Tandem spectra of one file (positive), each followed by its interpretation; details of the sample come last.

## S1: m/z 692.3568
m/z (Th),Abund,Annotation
177.0562,100,C10H9O3+
462.2712,63,
337.2546,44,C24H33O+
126.0233,36,
463.2733,16,
355.2662,14,C24H35O2+
145.0302,13,
208.0663,13,
481.3069,13,
110.0665,11,
178.0609,11,
159.1249,11,
146.0628,10,
136.0824,10,
184.0950,9,
227.1481,9,
192.0658,9,C10H10NO3+
480.2850,9,
338.2653,8,C18H37NNaO3+
248.0944,8,C13H14NO4+
199.1835,7,
159.0965,7,
86.1004,7,
187.1492,7,C14H19+
279.1464,6,
255.1854,6,
209.1280,6,
254.1564,6,C17H20NO+
C34H55NNaO12+; most likely C34H55NO12 as [M+Na]+. No structure assigned. Another ion of the same compound would help confirm this. Observed at 324 s.

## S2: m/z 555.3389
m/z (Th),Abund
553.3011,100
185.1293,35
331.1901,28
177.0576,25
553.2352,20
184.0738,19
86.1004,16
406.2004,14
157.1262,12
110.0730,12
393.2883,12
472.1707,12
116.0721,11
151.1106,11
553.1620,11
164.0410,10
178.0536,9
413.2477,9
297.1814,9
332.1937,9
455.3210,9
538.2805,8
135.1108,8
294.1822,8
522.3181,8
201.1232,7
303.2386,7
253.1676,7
Mass differences fit C6H10O5 to 393.2883. Low-mass fragments fit 116.0721 C5H10NO2+. No confident formula. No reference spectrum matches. Observed at 325 s.

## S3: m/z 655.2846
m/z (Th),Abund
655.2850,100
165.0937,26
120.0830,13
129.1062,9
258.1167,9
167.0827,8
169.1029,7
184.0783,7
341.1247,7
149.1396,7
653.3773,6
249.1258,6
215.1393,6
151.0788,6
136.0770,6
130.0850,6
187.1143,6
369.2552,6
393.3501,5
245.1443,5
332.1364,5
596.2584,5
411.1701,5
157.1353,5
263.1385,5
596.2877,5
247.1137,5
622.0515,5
Low-mass fragments fit 149.1396 C5H17N4O+. No confident formula. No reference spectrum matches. Observed at 329 s.

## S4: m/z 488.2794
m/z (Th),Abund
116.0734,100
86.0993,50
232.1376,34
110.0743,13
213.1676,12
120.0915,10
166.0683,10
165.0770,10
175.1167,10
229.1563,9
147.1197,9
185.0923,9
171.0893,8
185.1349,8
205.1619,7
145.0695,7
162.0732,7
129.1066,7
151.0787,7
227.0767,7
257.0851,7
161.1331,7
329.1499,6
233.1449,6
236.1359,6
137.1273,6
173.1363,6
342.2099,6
Ion formula probably C26H38N3O6+. A better scan would help confirm this. Some main peaks are unassigned, so the spectrum may be mixed. Observed at 339 s.

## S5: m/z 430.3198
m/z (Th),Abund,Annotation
85.0299,100,C4H5O2+
430.3200,42,precursor
287.2213,30,C16H31O4+
223.2072,20,C15H27O+
144.1022,18,C7H14NO2+
205.1963,18,C15H25+
149.1313,17,C11H17+
95.0871,15,C7H11+
215.1793,13,C16H23+
135.1186,11,
325.2383,11,C19H33O4+
121.1009,9,C9H13+
353.2354,9,C20H33O5+
133.1021,9,C10H13+
107.0866,9,C8H11+
123.1183,8,C9H15+
269.2123,8,C16H29O3+
169.1233,7,C10H17O2+
159.1150,7,
251.1993,7,C16H27O2+
97.1042,7,
139.1151,6,
288.2242,6,
125.0936,6,
137.1335,5,C10H17+
224.2033,5,C14H26NO+
145.0981,5,
86.0335,5,
Ion formula probably C23H44NO6+. A better scan would help confirm this. Observed at 344 s.

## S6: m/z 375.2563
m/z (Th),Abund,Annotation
151.0761,100,C9H11O2+
152.0807,18,
191.1083,18,C12H15O2+
95.0873,10,
228.0490,7,
123.0804,7,C8H11O+
120.0824,6,
205.1263,6,
147.1129,6,
229.0492,6,
176.0842,6,
175.1138,6,
187.1105,5,C13H15O+
177.0932,5,
240.1780,5,
298.1361,5,
134.0953,4,
210.1087,4,
211.1194,4,
174.0738,4,
228.1380,4,
206.0876,4,
133.1035,4,
153.1338,4,
157.0588,4,
159.1233,4,
86.1008,4,
113.1101,4,
Ion formula probably C23H35O4+. A better scan would help confirm this. Observed at 344 s.

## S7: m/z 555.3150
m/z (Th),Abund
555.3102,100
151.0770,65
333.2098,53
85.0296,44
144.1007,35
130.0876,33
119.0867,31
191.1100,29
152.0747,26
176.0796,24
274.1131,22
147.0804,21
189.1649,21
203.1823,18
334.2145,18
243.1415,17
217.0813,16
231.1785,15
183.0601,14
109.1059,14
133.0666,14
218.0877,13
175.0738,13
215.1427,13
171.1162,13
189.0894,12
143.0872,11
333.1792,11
Low-mass fragments fit 130.0876 C6H12NO2+, 85.0296 C4H5O2+. No confident formula. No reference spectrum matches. Observed at 345 s.

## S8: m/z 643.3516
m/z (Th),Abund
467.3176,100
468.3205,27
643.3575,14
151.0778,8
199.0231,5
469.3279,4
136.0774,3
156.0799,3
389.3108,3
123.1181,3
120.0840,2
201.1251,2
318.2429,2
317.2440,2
C34H52NaO10+; most likely C34H52O10 as [M+Na]+. No structure assigned. Observed at 361 s.

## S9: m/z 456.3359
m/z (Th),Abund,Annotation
456.3355,100,precursor
85.0300,94,C4H5O2+
144.1029,59,C7H14NO2+
277.2185,52,C18H29O2+
121.1042,45,
147.1199,25,
133.1012,23,C10H13+
135.1217,23,
95.0864,20,C7H11+
137.0966,19,C9H13O+
278.2272,18,
86.0330,16,
111.0816,16,C7H11O+
259.2094,15,
109.1033,14,
129.0825,14,
195.1396,13,C12H19O2+
91.0561,13,
93.0720,11,
181.1285,11,
159.1144,11,
153.1298,10,
379.2480,10,C22H35O5+
149.1340,10,C11H17+
110.0744,10,
123.1144,10,
107.0838,10,
161.1382,10,
A weak lead: CAR 18:2;O2, C25H45NO6, [M+H]+. Observed at 362 s.

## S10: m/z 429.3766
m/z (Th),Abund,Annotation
165.0914,100,C10H13O2+
166.0933,15,
137.0926,13,
163.0752,8,C10H11O2+
106.0580,6,
123.1244,5,
131.0811,4,
153.0615,4,
189.0068,4,
147.0523,4,
171.1178,4,C13H15+
252.0975,4,
109.0748,4,
96.0818,4,
119.0828,4,
123.0628,4,
358.2917,4,
237.1618,4,
425.1707,4,
187.0788,4,
205.1174,4,
111.1121,4,
213.1566,3,
175.1550,3,
122.0277,3,
147.0851,3,
193.1887,3,
141.0772,3,
C29H49O2+; most likely C29H48O2 as [M+H]+. No structure assigned. Class: Prenol lipids. A better scan would help confirm this. Observed at 371 s.
Chance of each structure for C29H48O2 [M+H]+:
- Cc1c(C)c2c(c(C)c1O)CCC(C)(C=CCC(C)CCCC(C)CCCC(C)C)O2 (0.15)
- Cc1c(C)c2c(c(C)c1O)CCC(C)(CCCC(C)CCCC(C)CCC1CC1C)O2 (0.04)
- C=C(C)C(CCC(C)CCCC(C)C)CCC1(C)CCc2c(C)c(O)c(C)c(C)c2O1 (0.04)
- CCCCCCCCCCCCCC=CCC1(C)CCc2c(C)c(O)c(C)c(C)c2O1 (0.03)
- something else (0.74)

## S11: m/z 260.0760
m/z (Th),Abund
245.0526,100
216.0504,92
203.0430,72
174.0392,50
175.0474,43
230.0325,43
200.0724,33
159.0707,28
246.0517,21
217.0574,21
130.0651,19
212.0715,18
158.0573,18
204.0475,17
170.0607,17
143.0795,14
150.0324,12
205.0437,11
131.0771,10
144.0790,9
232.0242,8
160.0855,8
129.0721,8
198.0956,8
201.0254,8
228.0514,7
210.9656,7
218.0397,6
Mass differences fit CH4S to 212.0715. Candidate ion formulas, none certain: C11H18NO2S2+ (67% of fragment height). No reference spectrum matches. Observed at 372 s.

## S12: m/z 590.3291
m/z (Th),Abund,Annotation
531.2516,100,C22H44O12P+
104.1097,86,
146.9841,28,C4H4O4P+
532.2599,26,
590.3309,10,precursor
407.2568,9,C20H40O6P+
487.2278,6,C20H40O11P+
105.1145,6,
184.1224,6,
141.0742,6,
183.1522,5,
533.2642,5,
184.0652,5,
385.2857,5,C22H42O3P+
417.3438,5,
119.0926,5,
147.0435,5,C9H7O2+
107.0909,5,
176.9915,5,
139.1505,4,
414.3055,4,
367.2093,4,
363.2143,4,
364.2060,4,
131.0901,4,
188.1393,4,
240.1028,4,
267.1816,4,
A weak lead: LPI 16:0, C25H49O12P, [M+NH4]+. Another ion of the same compound would help confirm this. Observed at 387 s.

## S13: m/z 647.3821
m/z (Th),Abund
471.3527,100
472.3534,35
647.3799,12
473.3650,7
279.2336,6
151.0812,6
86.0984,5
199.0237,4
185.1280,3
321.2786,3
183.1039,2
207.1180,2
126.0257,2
Ion formula probably C34H56NaO10+. A better scan would help confirm this. Observed at 391 s.

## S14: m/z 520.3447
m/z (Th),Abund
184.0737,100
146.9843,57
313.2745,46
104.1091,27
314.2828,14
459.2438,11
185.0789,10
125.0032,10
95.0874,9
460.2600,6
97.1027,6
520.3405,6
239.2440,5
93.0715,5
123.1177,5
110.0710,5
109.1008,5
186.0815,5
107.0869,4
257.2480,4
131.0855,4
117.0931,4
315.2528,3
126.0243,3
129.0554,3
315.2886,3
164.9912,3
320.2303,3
Low-mass fragments fit 123.1177 C9H15+, 97.1027 C7H13+, 93.0715 C7H9+. No confident formula. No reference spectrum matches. Observed at 395 s.

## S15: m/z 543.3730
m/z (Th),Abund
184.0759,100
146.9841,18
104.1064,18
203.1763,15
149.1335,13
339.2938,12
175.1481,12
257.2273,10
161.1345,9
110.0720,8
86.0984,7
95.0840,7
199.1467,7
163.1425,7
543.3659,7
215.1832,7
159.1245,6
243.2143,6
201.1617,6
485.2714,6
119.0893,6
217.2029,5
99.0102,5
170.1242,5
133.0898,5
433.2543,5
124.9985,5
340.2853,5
Low-mass fragments fit 163.1425 C7H19N2O2+, 149.1335 C11H17+, 104.1064 C5H14NO+. Possible markers: 104.1064 (choline). No confident formula. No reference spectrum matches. Observed at 405 s.

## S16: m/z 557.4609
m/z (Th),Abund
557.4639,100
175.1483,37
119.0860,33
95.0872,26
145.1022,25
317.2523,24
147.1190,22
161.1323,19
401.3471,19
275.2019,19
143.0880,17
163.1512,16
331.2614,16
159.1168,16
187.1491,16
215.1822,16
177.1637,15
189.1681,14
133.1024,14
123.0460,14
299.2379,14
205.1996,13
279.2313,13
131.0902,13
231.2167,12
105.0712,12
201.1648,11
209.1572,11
Low-mass fragments fit 119.0860 C9H11+, 95.0872 C7H11+. Candidate ion formulas, none certain: C33H65O4S+ (91% of fragment height). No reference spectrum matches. Observed at 407 s.

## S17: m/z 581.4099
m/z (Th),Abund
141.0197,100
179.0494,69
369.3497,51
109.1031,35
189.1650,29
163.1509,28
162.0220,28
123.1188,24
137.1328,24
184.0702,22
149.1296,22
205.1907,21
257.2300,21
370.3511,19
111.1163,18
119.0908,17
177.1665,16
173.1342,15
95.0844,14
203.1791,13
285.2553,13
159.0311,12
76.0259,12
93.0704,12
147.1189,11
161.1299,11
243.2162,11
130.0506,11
Low-mass fragments fit 137.1328 C10H17+, 111.1163 C8H15+, 93.0704 C7H9+. No confident formula. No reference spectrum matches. Observed at 409 s.

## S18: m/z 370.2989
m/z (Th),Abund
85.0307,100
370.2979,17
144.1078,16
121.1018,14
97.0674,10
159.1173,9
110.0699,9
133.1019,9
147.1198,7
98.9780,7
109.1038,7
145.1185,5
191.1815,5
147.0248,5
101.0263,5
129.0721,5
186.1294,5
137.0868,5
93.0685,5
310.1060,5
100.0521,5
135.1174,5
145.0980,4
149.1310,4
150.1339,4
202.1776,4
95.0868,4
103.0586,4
Low-mass fragments fit 159.1173 C12H15+, 133.1019 C10H13+, 121.1018 C9H13+. No confident formula. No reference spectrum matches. Observed at 410 s.

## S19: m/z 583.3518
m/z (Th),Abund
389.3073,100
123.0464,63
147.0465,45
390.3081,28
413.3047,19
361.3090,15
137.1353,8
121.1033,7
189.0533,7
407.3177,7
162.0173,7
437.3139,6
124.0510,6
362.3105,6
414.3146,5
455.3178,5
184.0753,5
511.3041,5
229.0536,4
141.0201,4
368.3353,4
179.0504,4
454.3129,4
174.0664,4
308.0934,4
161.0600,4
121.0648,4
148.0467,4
C31H51O10+; most likely C31H50O10 as [M+H]+. No structure assigned. Some main peaks are unassigned, so the spectrum may be mixed. Observed at 411 s.

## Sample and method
Species: Mus musculus
Acquired on: maXis
Study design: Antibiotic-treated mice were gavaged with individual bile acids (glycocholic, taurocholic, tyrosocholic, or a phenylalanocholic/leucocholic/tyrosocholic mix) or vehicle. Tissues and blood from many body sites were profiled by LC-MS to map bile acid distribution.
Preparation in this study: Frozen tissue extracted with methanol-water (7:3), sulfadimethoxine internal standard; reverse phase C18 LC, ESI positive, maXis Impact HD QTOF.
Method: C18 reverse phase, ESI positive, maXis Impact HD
Health: healthy
Treatment: vehicle gavage
Material: ileum
Extract: methanol-water (7:3)
Background: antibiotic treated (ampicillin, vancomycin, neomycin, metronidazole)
Title: Antibiotic Mice All Tissue
MassIVE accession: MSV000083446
